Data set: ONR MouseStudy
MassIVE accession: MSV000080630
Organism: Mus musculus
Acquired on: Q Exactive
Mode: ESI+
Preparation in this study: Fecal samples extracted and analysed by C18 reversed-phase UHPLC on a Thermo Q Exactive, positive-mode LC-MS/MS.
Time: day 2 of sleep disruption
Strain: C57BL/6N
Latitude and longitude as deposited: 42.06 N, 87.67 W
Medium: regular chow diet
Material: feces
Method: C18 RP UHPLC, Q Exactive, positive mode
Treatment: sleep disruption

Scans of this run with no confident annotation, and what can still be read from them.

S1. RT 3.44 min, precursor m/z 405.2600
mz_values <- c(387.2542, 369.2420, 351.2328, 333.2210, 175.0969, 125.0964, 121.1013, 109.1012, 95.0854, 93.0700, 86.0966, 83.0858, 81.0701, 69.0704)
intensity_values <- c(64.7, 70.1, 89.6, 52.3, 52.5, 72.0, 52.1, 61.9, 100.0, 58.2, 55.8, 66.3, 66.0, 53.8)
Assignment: Fragments with one fitting formula: 125.0964 C8H13O+, 121.1013 C9H13+, 109.1012 C8H13+, 95.0854 C7H11+, 93.0700 C7H9+, 86.0966 C5H12N+, 83.0858 C6H11+, 81.0701 C6H9+, 69.0704 C5H9+. Commonly read as 86.0966 (leucine or isoleucine immonium), though other structures fit. Formula: undetermined. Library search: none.

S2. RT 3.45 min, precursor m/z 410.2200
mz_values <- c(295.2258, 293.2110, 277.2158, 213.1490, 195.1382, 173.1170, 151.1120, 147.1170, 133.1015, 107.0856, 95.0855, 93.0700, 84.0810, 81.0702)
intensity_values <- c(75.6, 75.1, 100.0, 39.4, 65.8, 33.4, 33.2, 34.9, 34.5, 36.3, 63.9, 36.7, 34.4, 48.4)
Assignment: Fragments with one fitting formula: 147.1170 C11H15+, 133.1015 C10H13+, 107.0856 C8H11+, 95.0855 C7H11+, 93.0700 C7H9+, 84.0810 C5H10N+, 81.0702 C6H9+. Commonly read as 84.0810 (lysine or pipecolate immonium), though other structures fit. Formula: undetermined. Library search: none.

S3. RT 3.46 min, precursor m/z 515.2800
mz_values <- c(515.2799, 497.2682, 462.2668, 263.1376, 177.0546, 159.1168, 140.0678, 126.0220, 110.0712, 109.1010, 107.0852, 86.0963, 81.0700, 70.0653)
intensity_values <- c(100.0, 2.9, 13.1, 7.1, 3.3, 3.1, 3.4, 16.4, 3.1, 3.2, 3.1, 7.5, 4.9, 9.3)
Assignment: Precursor loses H2O to 497.2682. Fragments with one fitting formula: 159.1168 C12H15+, 110.0712 C5H8N3+, 109.1010 C8H13+, 107.0852 C8H11+, 86.0963 C5H12N+, 81.0700 C6H9+, 70.0653 C4H8N+. Commonly read as 110.0712 (histidine immonium), 86.0963 (leucine or isoleucine immonium), 70.0653 (proline immonium), though other structures fit. Formula: undetermined. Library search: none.

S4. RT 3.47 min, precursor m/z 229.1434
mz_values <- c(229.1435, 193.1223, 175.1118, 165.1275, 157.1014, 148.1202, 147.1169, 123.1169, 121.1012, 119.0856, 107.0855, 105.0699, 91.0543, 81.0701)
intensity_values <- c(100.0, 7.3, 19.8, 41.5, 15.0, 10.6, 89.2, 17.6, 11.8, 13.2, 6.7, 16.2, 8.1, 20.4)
annotation <- c("C12H21O4+ (precursor)", "C12H17O2+ (2 H2O lost)", "C12H15O+ (3 H2O lost)", "C11H17O+ (CH2O2 + H2O lost)", "C12H13+ (H8O4 lost)", NA, "C11H15+ (CH6O4 lost)", "C9H15+", "C9H13+", "C9H11+", "C8H11+", "C8H9+", "C7H7+", "C6H9+")
Assignment: Likely the lipid FA 12:2;O2 (C12H20O4, [M+H]+).

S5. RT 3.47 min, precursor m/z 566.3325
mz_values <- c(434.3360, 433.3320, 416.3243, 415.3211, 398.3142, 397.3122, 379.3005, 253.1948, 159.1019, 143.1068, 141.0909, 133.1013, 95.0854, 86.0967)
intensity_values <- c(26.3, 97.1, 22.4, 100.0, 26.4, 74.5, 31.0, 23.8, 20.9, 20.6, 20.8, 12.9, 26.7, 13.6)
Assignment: Best ion formula, uncertain: C27H52NO9S+.

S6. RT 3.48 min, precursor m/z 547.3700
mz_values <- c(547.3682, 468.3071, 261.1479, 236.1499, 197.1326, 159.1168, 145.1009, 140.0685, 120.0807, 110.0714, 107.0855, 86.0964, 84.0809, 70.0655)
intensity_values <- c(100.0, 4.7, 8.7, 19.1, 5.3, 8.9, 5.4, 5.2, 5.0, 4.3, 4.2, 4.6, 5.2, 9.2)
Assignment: Fragments with one fitting formula: 159.1168 C12H15+, 145.1009 C11H13+, 120.0807 C8H10N+, 107.0855 C8H11+, 86.0964 C5H12N+, 84.0809 C5H10N+, 70.0655 C4H8N+. Commonly read as 120.0807 (phenylalanine immonium), 86.0964 (leucine or isoleucine immonium), 84.0809 (lysine or pipecolate immonium), though other structures fit. Formula: undetermined. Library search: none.

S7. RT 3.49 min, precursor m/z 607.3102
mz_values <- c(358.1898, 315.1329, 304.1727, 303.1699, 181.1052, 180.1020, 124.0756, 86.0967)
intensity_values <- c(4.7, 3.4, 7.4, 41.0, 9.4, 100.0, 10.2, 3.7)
annotation <- c(NA, NA, NA, "C17H23N2O3+", NA, "C10H14NO2+", "C7H10NO+", NA)
Assignment: Ion C33H43N4O7+, likely [M+H]+ of C33H42N4O7; structure open. Likely class: Tetrapyrroles and derivatives.

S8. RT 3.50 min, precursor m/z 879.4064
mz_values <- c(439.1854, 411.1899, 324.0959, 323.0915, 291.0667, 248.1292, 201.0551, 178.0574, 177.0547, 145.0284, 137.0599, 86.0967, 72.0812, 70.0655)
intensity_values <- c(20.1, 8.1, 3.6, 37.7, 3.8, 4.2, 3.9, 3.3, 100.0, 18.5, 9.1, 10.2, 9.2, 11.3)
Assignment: Fragments with one fitting formula: 86.0967 C5H12N+, 72.0812 C4H10N+, 70.0655 C4H8N+. Formula: undetermined. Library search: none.

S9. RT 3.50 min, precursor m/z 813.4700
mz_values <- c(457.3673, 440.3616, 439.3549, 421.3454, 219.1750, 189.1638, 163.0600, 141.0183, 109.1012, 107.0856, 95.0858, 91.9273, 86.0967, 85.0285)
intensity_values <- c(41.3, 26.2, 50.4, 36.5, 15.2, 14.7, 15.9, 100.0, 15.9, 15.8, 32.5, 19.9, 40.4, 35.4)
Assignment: Fragments with one fitting formula: 109.1012 C8H13+, 107.0856 C8H11+, 95.0858 C7H11+, 86.0967 C5H12N+, 85.0285 C4H5O2+. Commonly read as 86.0967 (leucine or isoleucine immonium), though other structures fit. Formula: undetermined. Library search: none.

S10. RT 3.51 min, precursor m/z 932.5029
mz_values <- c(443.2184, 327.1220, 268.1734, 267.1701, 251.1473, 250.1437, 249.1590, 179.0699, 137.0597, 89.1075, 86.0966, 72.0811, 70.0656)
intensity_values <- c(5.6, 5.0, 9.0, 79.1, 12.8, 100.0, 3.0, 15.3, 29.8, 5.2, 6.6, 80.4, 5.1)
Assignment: Fragments with one fitting formula: 89.1075 C4H13N2+, 86.0966 C5H12N+, 72.0811 C4H10N+, 70.0656 C4H8N+. Formula: undetermined. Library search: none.

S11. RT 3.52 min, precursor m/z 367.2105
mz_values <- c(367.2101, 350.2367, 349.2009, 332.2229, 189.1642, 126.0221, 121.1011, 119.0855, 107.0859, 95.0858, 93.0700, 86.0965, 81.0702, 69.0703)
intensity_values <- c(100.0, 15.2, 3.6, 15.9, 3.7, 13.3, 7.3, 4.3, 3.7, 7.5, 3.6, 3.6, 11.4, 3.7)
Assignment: Precursor loses H2O to 349.2009. Fragments with one fitting formula: 121.1011 C9H13+, 119.0855 C9H11+, 107.0859 C8H11+, 95.0858 C7H11+, 93.0700 C7H9+, 86.0965 C5H12N+, 81.0702 C6H9+, 69.0703 C5H9+. Commonly read as 86.0965 (leucine or isoleucine immonium), though other structures fit. Formula: undetermined. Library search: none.

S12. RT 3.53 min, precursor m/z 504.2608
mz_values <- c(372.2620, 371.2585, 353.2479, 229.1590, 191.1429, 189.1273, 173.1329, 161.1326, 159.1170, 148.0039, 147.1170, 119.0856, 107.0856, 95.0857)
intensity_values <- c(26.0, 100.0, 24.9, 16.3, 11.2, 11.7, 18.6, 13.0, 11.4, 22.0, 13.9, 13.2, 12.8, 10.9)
annotation <- c(NA, NA, NA, "C16H21O+", "C13H19O+", "C13H17O+", "C13H17+", "C12H17+", "C12H15+", NA, "C11H15+", "C9H11+", "C8H11+", "C7H11+")
Assignment: The ion is C24H42NO8S+. Likely class: Steroids and steroid derivatives.

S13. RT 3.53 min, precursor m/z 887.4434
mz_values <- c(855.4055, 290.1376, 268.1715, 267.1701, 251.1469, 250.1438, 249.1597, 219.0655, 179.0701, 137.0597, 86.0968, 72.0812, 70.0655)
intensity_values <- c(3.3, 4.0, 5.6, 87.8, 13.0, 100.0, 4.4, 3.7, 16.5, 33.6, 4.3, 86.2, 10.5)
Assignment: Fragments with one fitting formula: 72.0812 C4H10N+, 70.0655 C4H8N+. Formula: undetermined. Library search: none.

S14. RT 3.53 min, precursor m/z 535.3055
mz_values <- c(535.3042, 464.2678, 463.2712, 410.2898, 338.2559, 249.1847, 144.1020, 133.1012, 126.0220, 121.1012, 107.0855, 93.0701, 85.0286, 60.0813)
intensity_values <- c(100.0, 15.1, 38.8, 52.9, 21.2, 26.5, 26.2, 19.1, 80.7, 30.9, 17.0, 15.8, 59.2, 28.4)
annotation <- c("C25H47N2O8S+ (precursor)", "C22H42NO7S+ (C3H5NO lost)", "C23H43O7S+ (C2H4N2O lost)", "C23H40NO5+", NA, "C16H25O2+", "C7H14NO2+", "C10H13+", "C2H8NO3S+", "C9H13+", "C8H11+", "C7H9+", "C4H5O2+", "C3H10N+")
Assignment: Ion C25H47N2O8S+, likely [M+H]+ of C25H46N2O8S; structure open. This scan alone may not settle the call.
Chance of each structure for C25H46N2O8S [M+H]+: C[N+](C)(C)CC(CC(=O)[O-])OC(=O)CCCCCCCC=CCCCCCC(=O)NCCS(=O)(=O)O (in silico) (0.13); something else (0.87)

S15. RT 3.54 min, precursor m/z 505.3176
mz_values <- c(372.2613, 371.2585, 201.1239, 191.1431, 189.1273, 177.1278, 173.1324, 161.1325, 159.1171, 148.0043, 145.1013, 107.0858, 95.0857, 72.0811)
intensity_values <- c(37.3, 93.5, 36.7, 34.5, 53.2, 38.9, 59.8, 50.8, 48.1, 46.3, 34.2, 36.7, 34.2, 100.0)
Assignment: Fragments with one fitting formula: 173.1324 C13H17+, 161.1325 C12H17+, 159.1171 C12H15+, 145.1013 C11H13+, 107.0858 C8H11+, 95.0857 C7H11+, 72.0811 C4H10N+. Formula: undetermined. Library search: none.

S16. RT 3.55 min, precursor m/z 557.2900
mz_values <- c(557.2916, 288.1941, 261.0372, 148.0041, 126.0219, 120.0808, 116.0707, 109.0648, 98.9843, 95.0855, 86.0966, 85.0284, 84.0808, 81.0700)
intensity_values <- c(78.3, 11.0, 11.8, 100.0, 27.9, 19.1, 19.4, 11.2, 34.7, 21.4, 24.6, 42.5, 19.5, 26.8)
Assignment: Fragments with one fitting formula: 120.0808 C8H10N+, 116.0707 C5H10NO2+, 95.0855 C7H11+, 86.0966 C5H12N+, 85.0284 C4H5O2+, 84.0808 C5H10N+, 81.0700 C6H9+. Commonly read as 120.0808 (phenylalanine immonium), 86.0966 (leucine or isoleucine immonium), 84.0808 (lysine or pipecolate immonium), though other structures fit. Formula: undetermined. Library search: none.

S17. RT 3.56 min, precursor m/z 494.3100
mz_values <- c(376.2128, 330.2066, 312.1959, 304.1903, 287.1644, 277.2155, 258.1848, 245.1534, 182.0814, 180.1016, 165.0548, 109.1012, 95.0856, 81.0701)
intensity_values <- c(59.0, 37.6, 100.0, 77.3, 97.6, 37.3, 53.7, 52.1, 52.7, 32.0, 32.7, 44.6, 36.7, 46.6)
annotation <- c("C21H30NO5+", "C20H28NO3+", NA, "C18H26NO3+", "C18H23O3+", "C18H29O2+", "C17H24NO+", "C16H21O2+", "C9H12NO3+", "C10H14NO2+", "C9H9O3+", "C8H13+", "C7H11+", "C6H9+")
Assignment: Ion C27H44NO7+, likely [M+H]+ of C27H43NO7; structure open.

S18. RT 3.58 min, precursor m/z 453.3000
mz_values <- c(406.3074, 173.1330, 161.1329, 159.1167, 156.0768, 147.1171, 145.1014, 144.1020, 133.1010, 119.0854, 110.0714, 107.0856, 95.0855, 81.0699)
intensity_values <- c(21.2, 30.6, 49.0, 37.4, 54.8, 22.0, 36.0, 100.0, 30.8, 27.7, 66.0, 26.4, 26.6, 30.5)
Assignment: Fragments with one fitting formula: 173.1330 C13H17+, 161.1329 C12H17+, 159.1167 C12H15+, 147.1171 C11H15+, 145.1014 C11H13+, 133.1010 C10H13+, 119.0854 C9H11+, 107.0856 C8H11+, 95.0855 C7H11+, 81.0699 C6H9+. Formula: undetermined. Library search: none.

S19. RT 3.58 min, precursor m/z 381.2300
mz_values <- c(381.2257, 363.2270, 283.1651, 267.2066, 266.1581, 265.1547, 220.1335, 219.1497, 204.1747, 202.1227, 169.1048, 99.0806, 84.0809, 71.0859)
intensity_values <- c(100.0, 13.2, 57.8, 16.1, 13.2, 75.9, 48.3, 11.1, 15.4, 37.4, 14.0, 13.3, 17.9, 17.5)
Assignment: Fragments with one fitting formula: 84.0809 C5H10N+, 71.0859 C5H11+. Commonly read as 84.0809 (lysine or pipecolate immonium), though other structures fit. Formula: undetermined. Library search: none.

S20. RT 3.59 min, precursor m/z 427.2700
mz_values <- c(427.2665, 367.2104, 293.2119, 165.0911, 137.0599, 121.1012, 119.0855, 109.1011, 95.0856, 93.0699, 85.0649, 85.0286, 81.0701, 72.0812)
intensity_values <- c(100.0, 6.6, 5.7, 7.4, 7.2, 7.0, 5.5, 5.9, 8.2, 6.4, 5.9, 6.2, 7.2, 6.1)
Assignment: Fragments with one fitting formula: 121.1012 C9H13+, 119.0855 C9H11+, 109.1011 C8H13+, 95.0856 C7H11+, 93.0699 C7H9+, 85.0286 C4H5O2+, 81.0701 C6H9+, 72.0812 C4H10N+. Ranked ion formulas (unconfirmed): C24H35N4O3+ (score 0.14, explains 95%). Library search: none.

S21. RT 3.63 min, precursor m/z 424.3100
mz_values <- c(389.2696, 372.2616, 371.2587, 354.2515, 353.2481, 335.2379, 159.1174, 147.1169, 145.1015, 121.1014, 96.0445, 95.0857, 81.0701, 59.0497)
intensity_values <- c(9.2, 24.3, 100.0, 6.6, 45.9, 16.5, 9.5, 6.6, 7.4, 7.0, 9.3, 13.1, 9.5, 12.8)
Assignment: Fragments with one fitting formula: 159.1174 C12H15+, 147.1169 C11H15+, 145.1015 C11H13+, 121.1014 C9H13+, 95.0857 C7H11+, 81.0701 C6H9+, 59.0497 C3H7O+. Formula: undetermined. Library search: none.

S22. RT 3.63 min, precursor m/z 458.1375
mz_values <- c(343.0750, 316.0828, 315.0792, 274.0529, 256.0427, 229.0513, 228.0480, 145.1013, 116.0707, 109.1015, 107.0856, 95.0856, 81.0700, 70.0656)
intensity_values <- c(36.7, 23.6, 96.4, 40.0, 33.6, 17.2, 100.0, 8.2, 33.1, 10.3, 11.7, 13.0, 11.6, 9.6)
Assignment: Fragments with one fitting formula: 145.1013 C11H13+, 116.0707 C5H10NO2+, 109.1015 C8H13+, 107.0856 C8H11+, 95.0856 C7H11+, 81.0700 C6H9+, 70.0656 C4H8N+. Ranked ion formulas (unconfirmed): C22H24N3O6S+ (score 0.47, explains 100%). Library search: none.

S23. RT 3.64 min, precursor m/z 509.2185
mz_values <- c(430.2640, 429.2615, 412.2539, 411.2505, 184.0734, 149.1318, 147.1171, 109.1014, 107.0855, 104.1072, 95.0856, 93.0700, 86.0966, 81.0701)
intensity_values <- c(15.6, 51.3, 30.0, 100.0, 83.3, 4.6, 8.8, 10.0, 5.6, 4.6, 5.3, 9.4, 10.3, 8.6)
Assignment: Precursor loses SO3 to 429.2615. Fragments with one fitting formula: 147.1171 C11H15+, 109.1014 C8H13+, 107.0855 C8H11+, 95.0856 C7H11+, 93.0700 C7H9+, 86.0966 C5H12N+, 81.0701 C6H9+. Formula: undetermined. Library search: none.

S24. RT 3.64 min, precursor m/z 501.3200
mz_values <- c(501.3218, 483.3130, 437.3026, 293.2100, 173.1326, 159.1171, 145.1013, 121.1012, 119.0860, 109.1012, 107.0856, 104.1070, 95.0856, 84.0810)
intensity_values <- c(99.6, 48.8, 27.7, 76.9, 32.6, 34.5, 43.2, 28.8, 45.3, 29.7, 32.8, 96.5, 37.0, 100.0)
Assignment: Precursor loses CH2O2 + H2O to 437.3026. Fragments with one fitting formula: 173.1326 C13H17+, 159.1171 C12H15+, 145.1013 C11H13+, 121.1012 C9H13+, 119.0860 C9H11+, 109.1012 C8H13+, 107.0856 C8H11+, 104.1070 C5H14NO+, 95.0856 C7H11+, 84.0810 C5H10N+. Commonly read as 104.1070 (choline), 84.0810 (lysine or pipecolate immonium), though other structures fit. Formula: undetermined. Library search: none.

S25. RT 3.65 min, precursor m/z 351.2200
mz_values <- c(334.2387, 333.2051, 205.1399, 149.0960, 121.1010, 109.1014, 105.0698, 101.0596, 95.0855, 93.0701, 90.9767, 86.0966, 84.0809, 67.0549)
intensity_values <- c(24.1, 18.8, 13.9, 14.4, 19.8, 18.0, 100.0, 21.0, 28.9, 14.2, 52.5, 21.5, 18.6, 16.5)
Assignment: Fragments with one fitting formula: 121.1010 C9H13+, 109.1014 C8H13+, 105.0698 C8H9+, 95.0855 C7H11+, 93.0701 C7H9+, 86.0966 C5H12N+, 84.0809 C5H10N+, 67.0549 C5H7+. Commonly read as 86.0966 (leucine or isoleucine immonium), 84.0809 (lysine or pipecolate immonium), though other structures fit. Formula: undetermined. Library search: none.

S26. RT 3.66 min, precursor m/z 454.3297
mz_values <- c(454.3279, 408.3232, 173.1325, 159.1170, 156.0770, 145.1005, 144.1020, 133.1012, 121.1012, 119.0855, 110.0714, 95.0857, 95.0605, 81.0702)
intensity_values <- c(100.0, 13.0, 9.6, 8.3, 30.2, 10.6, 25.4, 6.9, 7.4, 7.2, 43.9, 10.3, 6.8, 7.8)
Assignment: Precursor loses CH2O2 to 408.3232. Fragments with one fitting formula: 173.1325 C13H17+, 159.1170 C12H15+, 145.1005 C11H13+, 133.1012 C10H13+, 121.1012 C9H13+, 119.0855 C9H11+, 95.0857 C7H11+, 95.0605 C5H7N2+, 81.0702 C6H9+. Ranked ion formulas (unconfirmed): C24H44N3O5+ (score 0.42, explains 100%). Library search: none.

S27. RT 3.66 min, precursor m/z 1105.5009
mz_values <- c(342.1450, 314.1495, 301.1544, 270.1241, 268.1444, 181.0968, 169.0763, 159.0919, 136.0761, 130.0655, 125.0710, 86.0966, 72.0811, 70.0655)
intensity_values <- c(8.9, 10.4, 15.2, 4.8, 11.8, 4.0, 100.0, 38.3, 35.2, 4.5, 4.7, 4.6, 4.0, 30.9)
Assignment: Fragments with one fitting formula: 159.0919 C10H11N2+, 136.0761 C8H10NO+, 70.0655 C4H8N+. Commonly read as 159.0919 (tryptophan immonium), 136.0761 (tyrosine immonium), 70.0655 (proline immonium), though other structures fit. Formula: undetermined. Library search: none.

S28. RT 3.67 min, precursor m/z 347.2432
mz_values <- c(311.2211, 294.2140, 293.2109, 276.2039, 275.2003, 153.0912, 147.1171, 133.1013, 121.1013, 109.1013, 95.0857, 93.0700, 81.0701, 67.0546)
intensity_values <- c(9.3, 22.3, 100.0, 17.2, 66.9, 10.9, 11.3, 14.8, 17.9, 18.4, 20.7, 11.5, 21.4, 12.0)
annotation <- c("C18H31O4+ (2 H2O lost)", NA, "C18H29O3+ (3 H2O lost)", NA, "C18H27O2+ (H8O4 lost)", "C9H13O2+", "C11H15+", "C10H13+", "C9H13+", "C8H13+", "C7H11+", "C7H9+", "C6H9+", "C5H7+")
Assignment: Ion C18H35O6+, likely [M+H]+ of C18H34O6; structure open. Likely class: Fatty Acyls.
Chance of each structure for C18H34O6 [M+H]+: Phloionic acid, O=C(O)CCCCCCCC(O)C(O)CCCCCCCC(=O)O (0.30); something else (0.70)

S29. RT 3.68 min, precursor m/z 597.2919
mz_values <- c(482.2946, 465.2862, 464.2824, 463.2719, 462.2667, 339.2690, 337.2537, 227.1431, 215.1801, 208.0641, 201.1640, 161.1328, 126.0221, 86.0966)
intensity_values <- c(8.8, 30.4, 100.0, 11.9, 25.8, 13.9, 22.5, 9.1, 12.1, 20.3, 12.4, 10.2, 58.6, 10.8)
annotation <- c("C23H48NO5S2+", NA, NA, NA, NA, "C24H35O+", NA, "C16H19O+", "C16H23+", "C7H14NO4S+", "C15H21+", "C12H17+", "C2H8NO3S+", "C5H12N+")
Assignment: Likely Taurochenodeoxycholic acid 3-sulfate, CC(CCC(=O)NCCS(=O)(=O)O)C1CCC2C3C(O)CC4CC(OS(=O)(=O)O)CCC4(C)C3CCC12C or a close isomer (C26H45NO9S2, [M+NH4]+). Likely class: Steroids and steroid derivatives.
Chance of each structure for C26H45NO9S2 [M+NH4]+: Taurochenodeoxycholic acid 3-sulfate, CC(CCC(=O)NCCS(=O)(=O)O)C1CCC2C3C(O)CC4CC(OS(=O)(=O)O)CCC4(C)C3CCC12C (0.37); Taurochenodeoxycholic acid 7-sulfate, CC(CCC(=O)NCCS(=O)(=O)O)C1CCC2C3C(OS(=O)(=O)O)CC4CC(O)CCC4(C)C3CCC12C (0.12); taurodeoxycholic acid 3-sulfate, CC(CCC(=O)NCCS(=O)(=O)O)C1CCC2C3CCC4CC(OS(=O)(=O)O)CCC4(C)C3CC(O)C12C (0.09); something else (0.42)
